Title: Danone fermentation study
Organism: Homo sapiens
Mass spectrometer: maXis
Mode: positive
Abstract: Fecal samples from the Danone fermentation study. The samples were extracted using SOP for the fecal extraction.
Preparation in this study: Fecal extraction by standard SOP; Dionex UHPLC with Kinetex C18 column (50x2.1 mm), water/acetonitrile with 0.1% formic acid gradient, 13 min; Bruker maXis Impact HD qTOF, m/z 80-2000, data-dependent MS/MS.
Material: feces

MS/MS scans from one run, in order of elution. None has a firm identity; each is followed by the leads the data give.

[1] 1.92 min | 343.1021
85.0263/4
105.0324/24 = C7H5O+
153.0550/6 = C8H9O3+ (loss of C7H10O6)
163.0757/100 = C10H11O2+ (loss of C5H8O7)
164.0767/14
181.0490/9 = C9H9O4+ (loss of C6H10O5)
185.0780/4
303.9552/3
331.1006/4
341.1214/4
Result: Ion formula probably C15H19O9+. This ion alone may not settle the call.

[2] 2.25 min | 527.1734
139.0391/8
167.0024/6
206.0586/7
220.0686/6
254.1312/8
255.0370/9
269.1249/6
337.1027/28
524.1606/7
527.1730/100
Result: By mass alone: 139.0391 C7H7O3+. No formula scored well. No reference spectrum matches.

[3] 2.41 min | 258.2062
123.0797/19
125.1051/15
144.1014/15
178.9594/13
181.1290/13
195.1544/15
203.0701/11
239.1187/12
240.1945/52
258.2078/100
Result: C14H28NO3+; most likely C14H27NO3 as [M+H]+. No structure assigned.

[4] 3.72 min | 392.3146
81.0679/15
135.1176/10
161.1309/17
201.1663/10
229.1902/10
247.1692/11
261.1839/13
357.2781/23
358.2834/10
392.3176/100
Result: Ion formula probably C24H42NO3+.

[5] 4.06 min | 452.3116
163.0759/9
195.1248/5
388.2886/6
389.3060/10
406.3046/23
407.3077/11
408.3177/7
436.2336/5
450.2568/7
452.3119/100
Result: Ion formula probably C24H42N3O5+. A better scan would help confirm this.

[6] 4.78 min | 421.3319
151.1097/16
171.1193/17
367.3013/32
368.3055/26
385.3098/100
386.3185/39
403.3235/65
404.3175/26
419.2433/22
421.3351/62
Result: Precursor loses 2 H2O to 385.3098, 3 H2O to 367.3013. No formula scored well. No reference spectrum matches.

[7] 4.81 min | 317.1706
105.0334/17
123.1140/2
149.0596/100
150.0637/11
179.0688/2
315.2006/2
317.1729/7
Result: Candidate ion formulas, none certain: C14H25N2O6+ 0.13. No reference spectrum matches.

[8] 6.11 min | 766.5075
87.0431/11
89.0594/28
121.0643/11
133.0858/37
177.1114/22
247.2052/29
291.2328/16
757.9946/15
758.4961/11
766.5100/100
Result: By mass alone: 89.0594 C4H9O2+, 87.0431 C4H7O2+. Commonly read as 89.0594 (polyethylene glycol unit), though other structures fit. No formula scored well. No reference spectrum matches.

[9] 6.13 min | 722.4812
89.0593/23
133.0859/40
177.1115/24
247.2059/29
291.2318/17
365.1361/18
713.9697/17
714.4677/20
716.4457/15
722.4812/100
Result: By mass alone: 133.0859 C6H13O3+, 89.0593 C4H9O2+. Commonly read as 133.0859 (polyethylene glycol unit), 89.0593 (polyethylene glycol unit), though other structures fit. Candidate ion formulas, none certain: C40H68NO10+ 0.10. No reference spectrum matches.

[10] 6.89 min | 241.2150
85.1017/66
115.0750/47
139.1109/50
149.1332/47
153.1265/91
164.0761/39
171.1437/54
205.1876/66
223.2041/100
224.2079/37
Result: Ion formula probably C15H29O2+.

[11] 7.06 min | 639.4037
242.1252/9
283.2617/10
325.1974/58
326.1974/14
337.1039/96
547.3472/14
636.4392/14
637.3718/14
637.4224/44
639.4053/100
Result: No formula scored well. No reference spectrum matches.

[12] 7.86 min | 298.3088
81.0700/3
83.0833/4
84.0827/2
111.1181/2
121.0635/2
122.0288/3
137.1314/2
256.2646/100 = C16H34NO+ (loss of C3H6)
257.2694/19
298.3080/44 = C19H40NO+ (precursor)
Result: C19H40NO+; most likely C19H39NO as [M+H]+. No structure assigned.

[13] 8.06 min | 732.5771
145.1031/20
338.2610/18 = C24H34O+•
339.2682/25 = C24H35O+
414.3022/100 = C26H40NO3+
415.3036/45
430.3011/33
712.5480/34
729.0049/26
729.5161/15
730.5551/18
Result: Ion formula probably C44H78NO7+.

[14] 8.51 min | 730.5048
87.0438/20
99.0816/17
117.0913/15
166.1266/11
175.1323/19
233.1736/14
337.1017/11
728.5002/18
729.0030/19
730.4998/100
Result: By mass alone: 117.0913 C6H13O2+, 87.0438 C4H7O2+. No formula scored well. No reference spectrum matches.

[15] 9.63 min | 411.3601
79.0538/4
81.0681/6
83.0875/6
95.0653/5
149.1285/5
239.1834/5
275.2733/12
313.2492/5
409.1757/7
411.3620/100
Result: Ion formula probably C29H47O+. A better scan would help confirm this.

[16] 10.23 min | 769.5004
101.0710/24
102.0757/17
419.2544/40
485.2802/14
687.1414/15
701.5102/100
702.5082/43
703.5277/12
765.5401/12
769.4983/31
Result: By mass alone: 101.0710 C4H9N2O+. No formula scored well. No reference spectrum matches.
